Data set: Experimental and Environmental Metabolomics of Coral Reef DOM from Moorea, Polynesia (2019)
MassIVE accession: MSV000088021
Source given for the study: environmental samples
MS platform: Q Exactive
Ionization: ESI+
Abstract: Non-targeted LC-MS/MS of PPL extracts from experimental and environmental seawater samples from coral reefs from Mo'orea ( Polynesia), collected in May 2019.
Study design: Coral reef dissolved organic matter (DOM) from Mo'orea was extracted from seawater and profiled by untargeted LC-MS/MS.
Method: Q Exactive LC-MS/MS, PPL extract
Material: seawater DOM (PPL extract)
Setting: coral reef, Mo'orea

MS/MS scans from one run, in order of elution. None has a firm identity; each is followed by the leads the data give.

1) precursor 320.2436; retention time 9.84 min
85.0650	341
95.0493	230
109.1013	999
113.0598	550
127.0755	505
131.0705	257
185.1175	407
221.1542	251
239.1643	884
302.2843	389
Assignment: Likely formula C16H30O5 ([M+NH4]+, ion C16H34NO5+). Confidence 0.90.
Annotated peaks: 239.1643 C14H23O3+; 221.1542 C14H21O2+; 131.0705 C6H11O3+; 127.0755 C7H11O2+; 113.0598 C6H9O2+; 109.1013 C8H13+; 95.0493 C6H7O+; 85.0650 C5H9O+

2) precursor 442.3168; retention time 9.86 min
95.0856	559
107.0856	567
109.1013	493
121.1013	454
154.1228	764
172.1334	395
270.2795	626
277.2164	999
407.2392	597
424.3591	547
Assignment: Ion formula C24H44NO6+; adduct and structure open. This scan alone may not settle the call. Confidence 0.93.
Annotated peaks: 277.2164 C18H29O2+; 270.2795 C17H36NO+; 172.1334 C9H18NO2+; 154.1228 C9H16NO+; 109.1013 C8H13+; 107.0856 C8H11+; 95.0856 C7H11+

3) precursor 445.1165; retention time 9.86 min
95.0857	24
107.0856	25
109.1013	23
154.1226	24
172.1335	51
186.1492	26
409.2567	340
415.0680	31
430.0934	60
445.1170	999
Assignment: Fragments with one fitting formula: 172.1335 C9H18NO2+, 154.1226 C9H16NO+, 109.1013 C8H13+, 107.0856 C8H11+, 95.0857 C7H11+.
